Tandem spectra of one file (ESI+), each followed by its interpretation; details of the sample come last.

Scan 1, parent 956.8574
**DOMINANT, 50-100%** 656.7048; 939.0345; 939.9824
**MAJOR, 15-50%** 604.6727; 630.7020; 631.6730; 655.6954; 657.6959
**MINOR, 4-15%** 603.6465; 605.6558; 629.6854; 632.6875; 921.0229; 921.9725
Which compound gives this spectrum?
Best ion formula, uncertain: C61H114NO6+. This scan alone may not settle the call. tR 71.7 min.

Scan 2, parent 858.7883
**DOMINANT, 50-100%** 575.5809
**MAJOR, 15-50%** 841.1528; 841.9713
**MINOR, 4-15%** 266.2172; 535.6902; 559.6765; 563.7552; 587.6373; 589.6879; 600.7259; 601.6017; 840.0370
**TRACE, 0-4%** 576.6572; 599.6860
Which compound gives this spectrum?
Best ion formula, uncertain: C55H104NO5+. tR 71.7 min.

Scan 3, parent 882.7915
**DOMINANT, 50-100%** 599.6415; 625.6475 [C41H85O3+]
**MAJOR, 15-50%** 597.6106; 598.6328; 600.6400 [C42H82N+]; 626.6206
**MINOR, 4-15%** 573.6428; 577.7637; 601.6730; 602.7213; 627.6480; 628.7659; 865.0963; 866.0227
Which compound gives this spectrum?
Best ion formula, uncertain: C57H104NO5+. This scan alone may not settle the call. tR 71.7 min.

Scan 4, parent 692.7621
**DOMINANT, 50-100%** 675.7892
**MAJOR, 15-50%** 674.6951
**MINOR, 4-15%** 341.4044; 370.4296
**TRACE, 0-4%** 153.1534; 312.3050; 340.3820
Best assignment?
Reads as inorganic or metal-containing ion. This scan alone may not settle the call. tR 71.7 min.

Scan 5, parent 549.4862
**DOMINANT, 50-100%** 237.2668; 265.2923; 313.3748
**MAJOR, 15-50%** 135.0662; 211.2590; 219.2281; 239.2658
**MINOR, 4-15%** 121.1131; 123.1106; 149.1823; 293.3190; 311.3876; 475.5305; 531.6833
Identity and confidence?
The ion is C35H65O4+. This scan alone may not settle the call. tR 71.8 min.

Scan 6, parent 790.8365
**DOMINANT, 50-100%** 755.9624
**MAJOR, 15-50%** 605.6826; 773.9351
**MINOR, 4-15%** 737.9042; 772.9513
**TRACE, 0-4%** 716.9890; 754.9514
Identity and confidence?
Best ion formula, uncertain: C53H108NO2+. This scan alone may not settle the call. Much of the strong signal is not assigned to this ion. tR 71.8 min.

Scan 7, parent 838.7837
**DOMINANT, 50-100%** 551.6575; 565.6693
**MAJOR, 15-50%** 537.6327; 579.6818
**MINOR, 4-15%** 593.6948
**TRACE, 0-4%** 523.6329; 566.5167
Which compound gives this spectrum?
The ion is C52H104NO6+. This scan alone may not settle the call. tR 71.8 min.

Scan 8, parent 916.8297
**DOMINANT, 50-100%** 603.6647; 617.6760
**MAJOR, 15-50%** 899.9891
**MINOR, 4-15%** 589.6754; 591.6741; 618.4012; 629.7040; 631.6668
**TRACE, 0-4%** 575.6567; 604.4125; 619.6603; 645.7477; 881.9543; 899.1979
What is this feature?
Best ion formula, uncertain: C58H110NO6+. tR 71.8 min.

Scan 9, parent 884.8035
**DOMINANT, 50-100%** 601.6309 [C42H81O+]
**MAJOR, 15-50%** 627.6562; 867.9771
**MINOR, 4-15%** 266.2812; 561.5952 [C39H77O+]; 587.7241; 599.6384; 600.7090; 603.6479; 626.6598 [C44H84N+]; 867.2479
**TRACE, 0-4%** 589.7227; 613.7036; 625.6166
What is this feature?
Ion C57H106NO5+, likely [M+NH4]+ of C57H102O5; structure open. This scan alone may not settle the call. tR 71.8 min.

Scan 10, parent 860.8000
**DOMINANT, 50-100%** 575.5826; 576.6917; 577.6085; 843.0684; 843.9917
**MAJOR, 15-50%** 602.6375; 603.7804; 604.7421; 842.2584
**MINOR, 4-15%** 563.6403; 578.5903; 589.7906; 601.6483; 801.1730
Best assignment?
Best ion formula, uncertain: C55H106NO5+. This scan alone may not settle the call. tR 71.8 min.

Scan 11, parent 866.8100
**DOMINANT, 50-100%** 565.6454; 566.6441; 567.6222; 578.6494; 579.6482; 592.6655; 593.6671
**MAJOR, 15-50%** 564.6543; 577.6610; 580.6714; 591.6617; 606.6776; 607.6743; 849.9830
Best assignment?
Best ion formula, uncertain: C54H106NO6+. What was isolated is the M+2 isotope of that ion. tR 71.8 min.

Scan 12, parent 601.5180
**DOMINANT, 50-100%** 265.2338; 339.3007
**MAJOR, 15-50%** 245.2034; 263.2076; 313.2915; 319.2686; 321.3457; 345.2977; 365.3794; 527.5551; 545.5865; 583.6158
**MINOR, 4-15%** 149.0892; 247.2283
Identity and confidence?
Best ion formula, uncertain: C39H69O4+. This scan alone may not settle the call. Much of the strong signal is not assigned to this ion. tR 71.9 min.

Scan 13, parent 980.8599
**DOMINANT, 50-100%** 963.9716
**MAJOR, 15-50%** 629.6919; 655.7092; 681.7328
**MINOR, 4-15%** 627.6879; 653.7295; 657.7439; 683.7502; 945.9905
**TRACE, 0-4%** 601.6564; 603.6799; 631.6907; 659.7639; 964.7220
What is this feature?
Best ion formula, uncertain: C63H114NO6+. Much of the strong signal is not assigned to this ion. tR 71.9 min.

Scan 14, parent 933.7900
**DOMINANT, 50-100%** 933.7864 [precursor]
**MINOR, 4-15%** 605.5482; 627.5331; 629.5486; 649.5156 [C41H70NaO4+]; 651.5318; 677.5452 [C43H74NaO4+]
**TRACE, 0-4%** 95.0854 [C7H11+]; 109.1011 [C8H13+]; 577.5200; 599.5012; 603.5319; 625.5131 [C39H70NaO4+]; 655.5669
What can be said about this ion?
Best ion formula, uncertain: C59H106NaO6+. tR 71.9 min.

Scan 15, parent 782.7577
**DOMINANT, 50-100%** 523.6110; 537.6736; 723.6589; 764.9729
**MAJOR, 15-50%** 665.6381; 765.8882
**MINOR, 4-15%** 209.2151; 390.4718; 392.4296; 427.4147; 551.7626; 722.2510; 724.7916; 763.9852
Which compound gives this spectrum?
Best ion formula, uncertain: C49H100NO5+. tR 71.9 min.

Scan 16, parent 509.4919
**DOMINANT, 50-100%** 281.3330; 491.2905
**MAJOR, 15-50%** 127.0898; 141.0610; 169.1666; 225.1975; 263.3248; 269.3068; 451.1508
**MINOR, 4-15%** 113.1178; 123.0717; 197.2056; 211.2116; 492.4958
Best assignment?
Best ion formula, uncertain: C33H65O3+. This scan alone may not settle the call. Much of the strong signal is not assigned to this ion. tR 71.9 min.

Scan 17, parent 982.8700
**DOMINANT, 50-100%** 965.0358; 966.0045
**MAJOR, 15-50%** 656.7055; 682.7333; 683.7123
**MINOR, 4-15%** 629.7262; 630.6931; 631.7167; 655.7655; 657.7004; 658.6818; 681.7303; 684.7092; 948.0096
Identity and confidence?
Best ion formula, uncertain: C63H114NO6+. What was isolated is the M+2 isotope of that ion. tR 71.9 min.

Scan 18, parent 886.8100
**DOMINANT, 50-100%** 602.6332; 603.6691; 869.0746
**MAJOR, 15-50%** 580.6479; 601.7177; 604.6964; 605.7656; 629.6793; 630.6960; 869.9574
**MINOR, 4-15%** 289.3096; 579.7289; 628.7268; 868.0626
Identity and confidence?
Best ion formula, uncertain: C57H106NO5+. What was isolated is the M+2 isotope of that ion. tR 71.9 min.

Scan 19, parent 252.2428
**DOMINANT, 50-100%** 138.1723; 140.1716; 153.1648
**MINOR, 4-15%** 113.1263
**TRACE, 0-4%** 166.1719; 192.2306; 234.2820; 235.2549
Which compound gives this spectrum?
The ion is C15H30N3+. This scan alone may not settle the call. Much of the strong signal is not assigned to this ion. tR 71.9 min.

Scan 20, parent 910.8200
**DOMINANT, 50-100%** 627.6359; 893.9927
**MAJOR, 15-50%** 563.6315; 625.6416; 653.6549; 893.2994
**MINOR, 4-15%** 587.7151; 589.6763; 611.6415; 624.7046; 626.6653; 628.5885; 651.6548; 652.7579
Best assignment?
Best ion formula, uncertain: C59H108NO5+. This scan alone may not settle the call. tR 71.9 min.

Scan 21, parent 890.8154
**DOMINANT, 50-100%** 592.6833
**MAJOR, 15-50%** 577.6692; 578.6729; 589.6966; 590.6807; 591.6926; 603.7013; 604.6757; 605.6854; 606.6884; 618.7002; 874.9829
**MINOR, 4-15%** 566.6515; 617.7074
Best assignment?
Best ion formula, uncertain: C56H108NO6+. tR 72.0 min.

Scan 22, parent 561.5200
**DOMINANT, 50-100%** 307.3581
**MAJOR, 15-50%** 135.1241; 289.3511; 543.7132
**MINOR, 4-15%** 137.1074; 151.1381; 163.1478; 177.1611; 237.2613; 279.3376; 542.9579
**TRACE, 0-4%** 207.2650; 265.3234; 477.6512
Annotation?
Small ions: 163.1478 C12H19+, 137.1074 C8H13N2+. tR 72.0 min.

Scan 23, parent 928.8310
**DOMINANT, 50-100%** 605.7118; 606.6698
**MAJOR, 15-50%** 628.6716 [C44H86N+]; 630.6713; 912.9932
**MINOR, 4-15%** 289.2564; 627.6666; 629.6898; 894.9601; 911.9579
**TRACE, 0-4%** 271.2546; 290.2460; 341.3615; 607.6096
What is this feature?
Best ion formula, uncertain: C59H110NO6+. Class: Glycerolipids. tR 72.0 min.

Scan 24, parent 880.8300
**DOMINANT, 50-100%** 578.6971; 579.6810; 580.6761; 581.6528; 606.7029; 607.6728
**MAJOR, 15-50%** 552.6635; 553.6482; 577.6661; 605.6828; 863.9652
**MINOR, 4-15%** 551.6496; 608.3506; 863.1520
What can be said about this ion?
Best ion formula, uncertain: C55H110NO6+. tR 72.0 min.

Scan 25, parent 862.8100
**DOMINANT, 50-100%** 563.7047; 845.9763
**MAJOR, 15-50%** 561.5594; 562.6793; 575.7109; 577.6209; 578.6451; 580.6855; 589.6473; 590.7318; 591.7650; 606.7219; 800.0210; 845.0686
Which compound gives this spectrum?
Best ion formula, uncertain: C55H106NO5+. What was isolated is the M+2 isotope of that ion. tR 72.0 min.

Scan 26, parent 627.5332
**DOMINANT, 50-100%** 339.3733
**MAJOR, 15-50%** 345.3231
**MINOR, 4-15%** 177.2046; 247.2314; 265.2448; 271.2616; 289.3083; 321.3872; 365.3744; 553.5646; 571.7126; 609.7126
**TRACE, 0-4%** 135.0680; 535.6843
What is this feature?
The ion is C41H71O4+. This scan alone may not settle the call. Much of the strong signal is not assigned to this ion. tR 72.0 min.

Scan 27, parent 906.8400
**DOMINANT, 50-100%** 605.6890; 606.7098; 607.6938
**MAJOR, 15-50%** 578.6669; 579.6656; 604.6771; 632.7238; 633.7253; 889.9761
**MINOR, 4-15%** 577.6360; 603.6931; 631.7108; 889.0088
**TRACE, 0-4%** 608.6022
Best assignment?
Best ion formula, uncertain: C57H110NO6+. What was isolated is the M+2 isotope of that ion. tR 72.1 min.

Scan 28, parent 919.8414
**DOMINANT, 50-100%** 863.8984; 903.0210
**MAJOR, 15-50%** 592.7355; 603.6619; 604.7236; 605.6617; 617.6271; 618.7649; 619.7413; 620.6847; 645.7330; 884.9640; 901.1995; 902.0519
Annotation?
Best ion formula, uncertain: C57H111N2O6+. This ion alone may not settle the call. tR 72.1 min.

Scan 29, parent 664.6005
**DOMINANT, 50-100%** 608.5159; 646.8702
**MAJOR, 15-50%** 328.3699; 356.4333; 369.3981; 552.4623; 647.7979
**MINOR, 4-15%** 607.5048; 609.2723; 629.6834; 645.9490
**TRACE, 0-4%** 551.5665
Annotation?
Reads as inorganic or metal-containing ion. This scan alone may not settle the call. tR 72.1 min.

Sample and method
Source: Homo sapiens
Instrument: LTQ Orbitrap Velos
Preparation in this study: MPLEx chloroform/methanol extraction of cell monolayers; lipid (organic) phase analysed by LC-MS/MS on an LTQ Orbitrap Velos, positive mode, HSS T3 column.
Treatment: icMERS-CoV infection
Material: primary human airway epithelial cells
Method: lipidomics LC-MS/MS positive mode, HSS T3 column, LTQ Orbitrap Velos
Time: 0 h
Data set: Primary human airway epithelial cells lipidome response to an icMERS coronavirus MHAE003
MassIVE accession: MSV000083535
